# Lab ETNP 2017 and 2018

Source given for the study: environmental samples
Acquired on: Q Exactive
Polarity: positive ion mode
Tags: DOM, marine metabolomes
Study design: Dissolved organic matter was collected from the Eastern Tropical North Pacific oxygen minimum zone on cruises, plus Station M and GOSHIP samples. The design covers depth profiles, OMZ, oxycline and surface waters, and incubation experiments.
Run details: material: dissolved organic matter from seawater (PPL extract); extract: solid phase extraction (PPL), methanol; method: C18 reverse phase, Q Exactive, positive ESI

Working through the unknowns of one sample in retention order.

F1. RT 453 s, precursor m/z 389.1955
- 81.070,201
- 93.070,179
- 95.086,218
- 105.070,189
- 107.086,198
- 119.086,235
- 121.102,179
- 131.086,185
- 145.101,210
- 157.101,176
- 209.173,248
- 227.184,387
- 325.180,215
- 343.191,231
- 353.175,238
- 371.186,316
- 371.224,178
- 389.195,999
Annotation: Ion formula probably C22H29O6+.
Peak formulas, by exact mass: m/z 81.070 C6H9+; m/z 93.070 C7H9+; m/z 95.086 C7H11+; m/z 105.070 C8H9+; m/z 107.086 C8H11+; m/z 119.086 C9H11+; m/z 131.086 C10H11+; m/z 157.101 C12H13+; m/z 325.180 C21H25O3+ loss of CH2O2 + H2O; m/z 343.191 C21H27O4+ loss of CH2O2; m/z 353.175 C22H25O4+ loss of 2 H2O; m/z 371.186 C22H27O5+ loss of H2O; m/z 389.195 C22H29O6+ (precursor)

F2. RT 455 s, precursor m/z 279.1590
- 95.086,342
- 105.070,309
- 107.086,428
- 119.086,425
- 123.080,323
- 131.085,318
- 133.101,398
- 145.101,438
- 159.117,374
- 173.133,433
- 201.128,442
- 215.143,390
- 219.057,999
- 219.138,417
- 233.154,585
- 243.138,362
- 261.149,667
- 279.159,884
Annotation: The ion is C16H23O4+. This ion alone may not settle the call.
Peak formulas, by exact mass: m/z 95.086 C7H11+ loss of C9H12O4; m/z 105.070 C8H9+ loss of C8H14O4; m/z 107.086 C8H11+ loss of C8H12O4; m/z 119.086 C9H11+ loss of C7H12O4; m/z 123.080 C8H11O+ loss of C8H12O3; m/z 131.085 C10H11+ loss of C6H12O4; m/z 159.117 C12H15+ loss of C4H8O4; m/z 173.133 C13H17+ loss of C3H6O4; m/z 201.128 C14H17O+ loss of C2H6O3; m/z 215.143 C15H19O+ loss of CH2O2 + H2O; m/z 219.138 C14H19O2+ loss of C2H4O2; m/z 233.154 C15H21O2+ loss of CH2O2; m/z 243.138 C16H19O2+ loss of 2 H2O; m/z 261.149 C16H21O3+ loss of H2O; m/z 279.159 C16H23O4+ (precursor)

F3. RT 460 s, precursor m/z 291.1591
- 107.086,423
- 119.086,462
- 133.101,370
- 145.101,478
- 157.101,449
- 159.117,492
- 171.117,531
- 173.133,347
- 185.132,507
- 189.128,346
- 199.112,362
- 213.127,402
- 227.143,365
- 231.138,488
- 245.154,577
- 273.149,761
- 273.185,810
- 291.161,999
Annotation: The ion is C17H23O4+.
Peak formulas, by exact mass: m/z 107.086 C8H11+ loss of C9H12O4; m/z 119.086 C9H11+ loss of C8H12O4; m/z 157.101 C12H13+ loss of C5H10O4; m/z 159.117 C12H15+ loss of C5H8O4; m/z 171.117 C13H15+ loss of C4H8O4; m/z 173.133 C13H17+ loss of C4H6O4; m/z 185.132 C14H17+ loss of C3H6O4; m/z 189.128 C13H17O+ loss of C4H6O3; m/z 199.112 C14H15O+ loss of C3H8O3; m/z 213.127 C15H17O+ loss of C2H6O3; m/z 227.143 C16H19O+ loss of CH2O2 + H2O; m/z 231.138 C15H19O2+ loss of C2H4O2; m/z 245.154 C16H21O2+ loss of CH2O2; m/z 273.149 C17H21O3+ loss of H2O; m/z 291.161 C17H23O4+ (precursor)

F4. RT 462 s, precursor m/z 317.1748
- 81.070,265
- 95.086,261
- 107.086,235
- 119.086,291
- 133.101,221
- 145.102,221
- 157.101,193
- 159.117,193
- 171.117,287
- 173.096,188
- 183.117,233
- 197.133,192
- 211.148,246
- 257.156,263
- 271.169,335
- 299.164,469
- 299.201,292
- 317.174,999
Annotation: Likely formula C19H24O4 ([M+H]+, ion C19H25O4+).
Peak formulas, by exact mass: m/z 81.070 C6H9+; m/z 95.086 C7H11+; m/z 107.086 C8H11+; m/z 119.086 C9H11+ loss of C10H14O4; m/z 157.101 C12H13+ loss of C7H12O4; m/z 159.117 C12H15+ loss of C7H10O4; m/z 171.117 C13H15+ loss of C6H10O4; m/z 173.096 C12H13O+ loss of C7H12O3; m/z 183.117 C14H15+ loss of C5H10O4; m/z 197.133 C15H17+ loss of C4H8O4; m/z 211.148 C16H19+ loss of C3H6O4; m/z 271.169 C18H23O2+ loss of CH2O2; m/z 299.164 C19H23O3+ loss of H2O; m/z 317.174 C19H25O4+ (precursor)

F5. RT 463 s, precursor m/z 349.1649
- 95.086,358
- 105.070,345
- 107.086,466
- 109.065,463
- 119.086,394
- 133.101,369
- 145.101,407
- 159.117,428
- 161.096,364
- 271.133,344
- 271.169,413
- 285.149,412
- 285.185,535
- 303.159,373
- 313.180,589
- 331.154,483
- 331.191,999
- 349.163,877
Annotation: Likely formula C19H24O6 ([M+H]+, ion C19H25O6+).
Peak formulas, by exact mass: m/z 95.086 C7H11+; m/z 105.070 C8H9+; m/z 107.086 C8H11+; m/z 109.065 C7H9O+; m/z 119.086 C9H11+; m/z 159.117 C12H15+ loss of C7H10O6; m/z 161.096 C11H13O+ loss of C8H12O5; m/z 271.133 C17H19O3+ loss of C2H6O3; m/z 271.169 C18H23O2+ loss of CH2O4; m/z 285.149 C18H21O3+ loss of CH2O2 + H2O; m/z 303.159 C18H23O4+ loss of CH2O2; m/z 331.154 C19H23O5+ loss of H2O; m/z 349.163 C19H25O6+ (precursor)

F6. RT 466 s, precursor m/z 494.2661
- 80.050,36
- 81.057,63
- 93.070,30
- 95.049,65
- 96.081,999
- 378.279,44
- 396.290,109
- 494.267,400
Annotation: Losses from the precursor: H3PO4 to 396.290. Formula candidates: C26H41NO6P+ (score 0.83, explains 95%); C28H36N3O5+ (score 0.15, explains 92%). Top candidate: [M+H]+ of C26H40NO6P. Under C26H41NO6P+: fragment formulas: 396.290 C26H38NO2+, 96.081 C6H10N+, 95.049 C6H7O+.

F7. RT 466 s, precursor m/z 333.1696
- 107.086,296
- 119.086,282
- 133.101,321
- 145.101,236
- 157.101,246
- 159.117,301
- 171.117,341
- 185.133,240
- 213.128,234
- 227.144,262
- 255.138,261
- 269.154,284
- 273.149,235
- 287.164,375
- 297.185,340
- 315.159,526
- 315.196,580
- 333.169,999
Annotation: The ion is C19H25O5+.
Peak formulas, by exact mass: m/z 107.086 C8H11+; m/z 119.086 C9H11+; m/z 157.101 C12H13+ loss of C7H12O5; m/z 159.117 C12H15+ loss of C7H10O5; m/z 171.117 C13H15+ loss of C6H10O5; m/z 185.133 C14H17+ loss of C5H8O5; m/z 213.128 C15H17O+ loss of C4H8O4; m/z 227.144 C16H19O+ loss of C3H6O4; m/z 255.138 C17H19O2+ loss of C2H6O3; m/z 269.154 C18H21O2+ loss of CH2O2 + H2O; m/z 273.149 C17H21O3+ loss of C2H4O2; m/z 287.164 C18H23O3+ loss of CH2O2; m/z 315.159 C19H23O4+ loss of H2O; m/z 333.169 C19H25O5+ (precursor)

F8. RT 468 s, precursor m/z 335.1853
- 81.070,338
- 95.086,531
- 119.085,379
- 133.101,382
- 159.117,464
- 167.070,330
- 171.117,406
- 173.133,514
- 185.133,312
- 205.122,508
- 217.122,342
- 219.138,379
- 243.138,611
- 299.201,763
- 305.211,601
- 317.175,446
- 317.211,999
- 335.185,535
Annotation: The ion is C19H27O5+. A better scan would help confirm this.
Peak formulas, by exact mass: m/z 81.070 C6H9+; m/z 95.086 C7H11+; m/z 119.085 C9H11+; m/z 159.117 C12H15+ loss of C7H12O5; m/z 167.070 C9H11O3+ loss of C10H16O2; m/z 171.117 C13H15+ loss of C6H12O5; m/z 173.133 C13H17+ loss of C6H10O5; m/z 185.133 C14H17+ loss of C5H10O5; m/z 205.122 C13H17O2+ loss of C6H10O3; m/z 217.122 C14H17O2+ loss of C5H10O3; m/z 219.138 C14H19O2+ loss of C5H8O3; m/z 243.138 C16H19O2+ loss of C3H8O3; m/z 317.175 C19H25O4+ loss of H2O; m/z 335.185 C19H27O5+ (precursor)

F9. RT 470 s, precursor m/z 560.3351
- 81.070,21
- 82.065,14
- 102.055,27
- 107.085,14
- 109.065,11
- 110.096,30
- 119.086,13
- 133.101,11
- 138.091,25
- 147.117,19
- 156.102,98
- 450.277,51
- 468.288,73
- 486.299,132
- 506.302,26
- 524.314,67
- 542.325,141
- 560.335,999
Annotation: Losses from the precursor: H2O to 542.325, 2 H2O to 524.314. Formula candidates: C28H51NO8P+ (score 0.82, explains 100%); C33H47NNaO5+ (score 0.09, explains 100%). Top candidate: [M+H]+ of C28H50NO8P. Under C28H51NO8P+: main product ions: 542.325 C28H49NO7P+, 524.314 C28H47NO6P+, 506.302 C28H45NO5P+, 486.299 C25H45NO6P+, 468.288 C25H43NO5P+, 450.277 C25H41NO4P+, 156.102 C8H14NO2+, 147.117 C11H15+, 138.091 C8H12NO+, 119.086 C9H11+, 110.096 C7H12N+, 109.065 C7H9O+, 107.085 C8H11+, 102.055 C4H8NO2+, 82.065 C5H8N+, 81.070 C6H9+.

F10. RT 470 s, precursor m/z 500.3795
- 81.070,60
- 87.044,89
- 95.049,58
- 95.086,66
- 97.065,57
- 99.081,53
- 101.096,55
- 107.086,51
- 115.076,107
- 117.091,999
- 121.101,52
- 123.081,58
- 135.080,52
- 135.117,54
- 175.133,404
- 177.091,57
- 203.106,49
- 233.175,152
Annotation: [M+NH4]+ of C24H50O9, probably PPG (8), CC(O)COC(C)COC(C)COC(C)COC(C)COC(C)COC(C)COC(C)CO. Likely class: Organooxygen compounds.
Peak formulas, by exact mass: m/z 81.070 C6H9+; m/z 87.044 C4H7O2+; m/z 95.049 C6H7O+; m/z 95.086 C7H11+; m/z 97.065 C6H9O+; m/z 99.081 C6H11O+; m/z 101.096 C6H13O+; m/z 107.086 C8H11+; m/z 115.076 C6H11O2+; m/z 117.091 C6H13O2+; m/z 123.081 C8H11O+; m/z 135.080 C9H11O+; m/z 135.117 C10H15+; m/z 175.133 C9H19O3+; m/z 177.091 C11H13O2+; m/z 203.106 C13H15O2+; m/z 233.175 C12H25O4+
Structure candidates for C24H50O9 [M+NH4]+, most likely first: PPG (8), CC(O)COC(C)COC(C)COC(C)COC(C)COC(C)COC(C)COC(C)CO (0.70); OCCCOCCCOCCCOCCCOCCCOCCCOCCCOCCCO (0.05); CC(O)COC(C)COC(C)COC(C)COCC(C)OCC(C)OCC(C)OCC(C)O (0.04); none of these (0.21)

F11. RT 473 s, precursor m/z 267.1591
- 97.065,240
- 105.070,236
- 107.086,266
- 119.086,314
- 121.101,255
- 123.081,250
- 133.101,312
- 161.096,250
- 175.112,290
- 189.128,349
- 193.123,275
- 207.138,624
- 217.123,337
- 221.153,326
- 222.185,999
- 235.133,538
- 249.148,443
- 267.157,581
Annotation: Losses from the precursor: H2O to 249.148, CH4O to 235.133, CH2O2 to 221.153, C2H4O2 to 207.138. By mass alone: 123.081 C8H11O+, 119.086 C9H11+, 107.086 C8H11+, 105.070 C8H9+, 97.065 C6H9O+.

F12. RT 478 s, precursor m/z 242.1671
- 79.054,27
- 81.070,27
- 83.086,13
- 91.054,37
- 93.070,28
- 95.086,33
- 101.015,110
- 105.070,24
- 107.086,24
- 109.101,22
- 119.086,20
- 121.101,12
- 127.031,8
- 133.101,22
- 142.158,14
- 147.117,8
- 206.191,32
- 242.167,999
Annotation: Losses from the precursor: HCl to 206.191. By mass alone: 119.086 C9H11+, 109.101 C8H13+, 107.086 C8H11+, 105.070 C8H9+, 95.086 C7H11+, 93.070 C7H9+, 91.054 C7H7+, 83.086 C6H11+, 81.070 C6H9+, 79.054 C6H7+. Commonly read as 91.054 (benzyl or tropylium), though other structures fit.

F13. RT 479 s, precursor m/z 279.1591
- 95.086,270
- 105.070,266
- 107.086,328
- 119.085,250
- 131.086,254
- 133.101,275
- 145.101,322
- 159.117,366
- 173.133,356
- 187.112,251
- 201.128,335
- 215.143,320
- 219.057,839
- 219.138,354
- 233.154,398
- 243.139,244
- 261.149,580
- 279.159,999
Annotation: Likely formula C16H22O4 ([M+H]+, ion C16H23O4+).
Peak formulas, by exact mass: m/z 95.086 C7H11+ loss of C9H12O4; m/z 105.070 C8H9+ loss of C8H14O4; m/z 107.086 C8H11+ loss of C8H12O4; m/z 119.085 C9H11+ loss of C7H12O4; m/z 131.086 C10H11+ loss of C6H12O4; m/z 159.117 C12H15+ loss of C4H8O4; m/z 173.133 C13H17+ loss of C3H6O4; m/z 187.112 C13H15O+ loss of C3H8O3; m/z 201.128 C14H17O+ loss of C2H6O3; m/z 215.143 C15H19O+ loss of CH2O2 + H2O; m/z 219.138 C14H19O2+ loss of C2H4O2; m/z 233.154 C15H21O2+ loss of CH2O2; m/z 243.139 C16H19O2+ loss of 2 H2O; m/z 261.149 C16H21O3+ loss of H2O; m/z 279.159 C16H23O4+ (precursor)

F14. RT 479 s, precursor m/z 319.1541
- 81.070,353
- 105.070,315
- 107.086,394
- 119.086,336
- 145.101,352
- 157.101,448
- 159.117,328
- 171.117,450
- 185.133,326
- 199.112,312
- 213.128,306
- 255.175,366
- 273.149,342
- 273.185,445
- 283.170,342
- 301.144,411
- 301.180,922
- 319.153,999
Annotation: The ion is C18H23O5+.
Peak formulas, by exact mass: m/z 81.070 C6H9+; m/z 105.070 C8H9+; m/z 107.086 C8H11+; m/z 119.086 C9H11+; m/z 157.101 C12H13+ loss of C6H10O5; m/z 159.117 C12H15+ loss of C6H8O5; m/z 171.117 C13H15+ loss of C5H8O5; m/z 185.133 C14H17+ loss of C4H6O5; m/z 199.112 C14H15O+ loss of C4H8O4; m/z 213.128 C15H17O+ loss of C3H6O4; m/z 273.149 C17H21O3+ loss of CH2O2; m/z 301.144 C18H21O4+ loss of H2O; m/z 319.153 C18H23O5+ (precursor)

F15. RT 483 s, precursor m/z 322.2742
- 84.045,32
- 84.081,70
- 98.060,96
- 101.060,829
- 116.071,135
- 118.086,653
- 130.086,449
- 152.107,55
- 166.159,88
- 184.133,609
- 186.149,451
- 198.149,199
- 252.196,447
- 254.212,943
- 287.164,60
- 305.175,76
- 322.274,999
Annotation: Likely formula C20H35NO2 ([M+H]+, ion C20H36NO2+).
Peak formulas, by exact mass: m/z 84.081 C5H10N+; m/z 98.060 C5H8NO+; m/z 101.060 C5H9O2+; m/z 116.071 C5H10NO2+; m/z 118.086 C5H12NO2+; m/z 130.086 C6H12NO2+ loss of C14H24; m/z 152.107 C9H14NO+ loss of C11H22O; m/z 166.159 C11H20N+ loss of C9H16O2; m/z 184.133 C10H18NO2+ loss of C10H18; m/z 186.149 C10H20NO2+ loss of C10H16; m/z 198.149 C11H20NO2+ loss of C9H16; m/z 252.196 C15H26NO2+ loss of C5H10; m/z 254.212 C15H28NO2+ loss of C5H8; m/z 322.274 C20H36NO2+ (precursor)

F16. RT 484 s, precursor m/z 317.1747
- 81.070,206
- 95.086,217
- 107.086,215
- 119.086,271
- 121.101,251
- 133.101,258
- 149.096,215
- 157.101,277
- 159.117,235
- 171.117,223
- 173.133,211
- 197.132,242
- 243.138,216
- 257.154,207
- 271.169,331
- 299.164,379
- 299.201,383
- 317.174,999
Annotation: The ion is C19H25O4+.
Peak formulas, by exact mass: m/z 81.070 C6H9+; m/z 95.086 C7H11+; m/z 107.086 C8H11+; m/z 119.086 C9H11+ loss of C10H14O4; m/z 149.096 C10H13O+ loss of C9H12O3; m/z 157.101 C12H13+ loss of C7H12O4; m/z 159.117 C12H15+ loss of C7H10O4; m/z 171.117 C13H15+ loss of C6H10O4; m/z 173.133 C13H17+ loss of C6H8O4; m/z 197.132 C15H17+ loss of C4H8O4; m/z 243.138 C16H19O2+ loss of C3H6O2; m/z 257.154 C17H21O2+ loss of C2H4O2; m/z 271.169 C18H23O2+ loss of CH2O2; m/z 299.164 C19H23O3+ loss of H2O; m/z 317.174 C19H25O4+ (precursor)

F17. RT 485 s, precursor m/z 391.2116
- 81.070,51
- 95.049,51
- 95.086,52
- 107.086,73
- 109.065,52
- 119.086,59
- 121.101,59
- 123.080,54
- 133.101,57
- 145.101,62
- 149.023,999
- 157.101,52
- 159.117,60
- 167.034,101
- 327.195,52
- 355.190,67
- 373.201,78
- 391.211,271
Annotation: The ion is C22H31O6+. A better scan would help confirm this.
Peak formulas, by exact mass: m/z 81.070 C6H9+; m/z 95.049 C6H7O+; m/z 95.086 C7H11+; m/z 107.086 C8H11+; m/z 109.065 C7H9O+; m/z 119.086 C9H11+; m/z 123.080 C8H11O+; m/z 149.023 C8H5O3+; m/z 157.101 C12H13+; m/z 159.117 C12H15+; m/z 167.034 C8H7O4+; m/z 327.195 C21H27O3+ loss of CH2O2 + H2O; m/z 355.190 C22H27O4+ loss of 2 H2O; m/z 373.201 C22H29O5+ loss of H2O; m/z 391.211 C22H31O6+ (precursor)

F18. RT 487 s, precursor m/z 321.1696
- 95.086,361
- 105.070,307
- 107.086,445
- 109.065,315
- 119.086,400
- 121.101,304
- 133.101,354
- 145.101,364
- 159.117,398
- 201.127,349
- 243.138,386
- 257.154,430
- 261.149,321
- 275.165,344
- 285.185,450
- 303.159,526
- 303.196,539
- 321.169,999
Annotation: Likely formula C18H24O5 ([M+H]+, ion C18H25O5+).
Peak formulas, by exact mass: m/z 95.086 C7H11+; m/z 105.070 C8H9+; m/z 107.086 C8H11+; m/z 109.065 C7H9O+; m/z 119.086 C9H11+; m/z 159.117 C12H15+ loss of C6H10O5; m/z 201.127 C14H17O+ loss of C4H8O4; m/z 243.138 C16H19O2+ loss of C2H6O3; m/z 257.154 C17H21O2+ loss of CH2O2 + H2O; m/z 261.149 C16H21O3+ loss of C2H4O2; m/z 275.165 C17H23O3+ loss of CH2O2; m/z 303.159 C18H23O4+ loss of H2O; m/z 321.169 C18H25O5+ (precursor)

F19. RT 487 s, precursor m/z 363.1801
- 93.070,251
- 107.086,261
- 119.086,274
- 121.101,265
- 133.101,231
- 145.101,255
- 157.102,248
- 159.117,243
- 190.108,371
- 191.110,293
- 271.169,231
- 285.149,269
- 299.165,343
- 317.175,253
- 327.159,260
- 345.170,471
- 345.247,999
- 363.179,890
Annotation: Likely formula C20H26O6 ([M+H]+, ion C20H27O6+).
Peak formulas, by exact mass: m/z 93.070 C7H9+; m/z 107.086 C8H11+; m/z 119.086 C9H11+; m/z 157.102 C12H13+; m/z 159.117 C12H15+; m/z 271.169 C18H23O2+ loss of C2H4O4; m/z 285.149 C18H21O3+ loss of C2H6O3; m/z 299.165 C19H23O3+ loss of CH2O2 + H2O; m/z 317.175 C19H25O4+ loss of CH2O2; m/z 327.159 C20H23O4+ loss of 2 H2O; m/z 345.170 C20H25O5+ loss of H2O; m/z 363.179 C20H27O6+ (precursor)

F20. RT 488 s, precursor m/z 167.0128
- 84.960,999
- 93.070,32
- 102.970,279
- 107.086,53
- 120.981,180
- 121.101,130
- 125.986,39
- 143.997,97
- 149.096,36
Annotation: Likely inorganic or metal-containing ion. A better scan would help confirm this.

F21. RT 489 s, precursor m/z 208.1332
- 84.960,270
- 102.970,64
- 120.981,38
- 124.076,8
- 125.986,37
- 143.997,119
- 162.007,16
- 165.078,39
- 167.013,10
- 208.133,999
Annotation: Ion formula probably C12H18NO2+. This spectrum alone may not be enough to confirm it.

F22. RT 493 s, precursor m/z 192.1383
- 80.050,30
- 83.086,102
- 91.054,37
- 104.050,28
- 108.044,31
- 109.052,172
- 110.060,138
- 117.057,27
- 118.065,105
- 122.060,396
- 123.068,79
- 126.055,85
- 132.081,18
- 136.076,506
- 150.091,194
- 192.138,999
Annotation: Likely formula C12H17NO ([M+H]+, ion C12H18NO+).
Peak formulas, by exact mass: m/z 80.050 C5H6N+ loss of C7H12O; m/z 83.086 C6H11+ loss of C6H7NO; m/z 91.054 C7H7+ loss of C5H11NO; m/z 104.050 C7H6N+ loss of C5H12O; m/z 108.044 C6H6NO+ loss of C6H12; m/z 109.052 C6H7NO+•; m/z 110.060 C6H8NO+ loss of C6H10; m/z 118.065 C8H8N+ loss of C4H10O; m/z 122.060 C7H8NO+ loss of C5H10; m/z 123.068 C7H9NO+•; m/z 136.076 C8H10NO+ loss of C4H8; m/z 150.091 C9H12NO+ loss of C3H6; m/z 192.138 C12H18NO+ (precursor)

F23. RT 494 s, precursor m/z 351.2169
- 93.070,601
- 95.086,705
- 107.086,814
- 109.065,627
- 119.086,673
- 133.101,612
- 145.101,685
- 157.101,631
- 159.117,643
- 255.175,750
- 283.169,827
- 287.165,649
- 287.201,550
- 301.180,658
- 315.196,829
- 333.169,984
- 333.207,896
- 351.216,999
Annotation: Likely formula C20H30O5 ([M+H]+, ion C20H31O5+).
Peak formulas, by exact mass: m/z 93.070 C7H9+; m/z 95.086 C7H11+; m/z 107.086 C8H11+; m/z 109.065 C7H9O+; m/z 119.086 C9H11+; m/z 157.101 C12H13+ loss of C8H18O5; m/z 159.117 C12H15+ loss of C8H16O5; m/z 255.175 C18H23O+ loss of C2H8O4; m/z 283.169 C19H23O2+ loss of CH8O3; m/z 287.165 C18H23O3+ loss of C2H8O2; m/z 287.201 C19H27O2+ loss of CH2O2 + H2O; m/z 301.180 C19H25O3+ loss of CH6O2; m/z 315.196 C20H27O3+ loss of 2 H2O; m/z 333.207 C20H29O4+ loss of H2O; m/z 351.216 C20H31O5+ (precursor)

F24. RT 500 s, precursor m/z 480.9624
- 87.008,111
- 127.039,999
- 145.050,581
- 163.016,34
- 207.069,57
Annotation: By mass alone: 145.050 C6H9O4+, 127.039 C6H7O3+, 87.008 C3H3O3+.

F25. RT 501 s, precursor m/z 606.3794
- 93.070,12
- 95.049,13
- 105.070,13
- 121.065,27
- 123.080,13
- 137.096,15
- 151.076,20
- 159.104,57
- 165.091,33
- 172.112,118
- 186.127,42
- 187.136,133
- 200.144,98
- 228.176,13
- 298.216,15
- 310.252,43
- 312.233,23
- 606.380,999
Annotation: Formula candidates: C37H52NO6+ (score 0.87, explains 100%). Under C37H52NO6+: fragments: 312.233 C21H30NO+, 310.252 C22H32N+, 298.216 C20H28NO+, 228.176 C16H22N+, 200.144 C14H18N+, 186.127 C13H16N+, 172.112 C12H14N+, 165.091 C10H13O2+, 151.076 C9H11O2+, 137.096 C9H13O+, 123.080 C8H11O+, 121.065 C8H9O+, 105.070 C8H9+, 95.049 C6H7O+, 93.070 C7H9+.
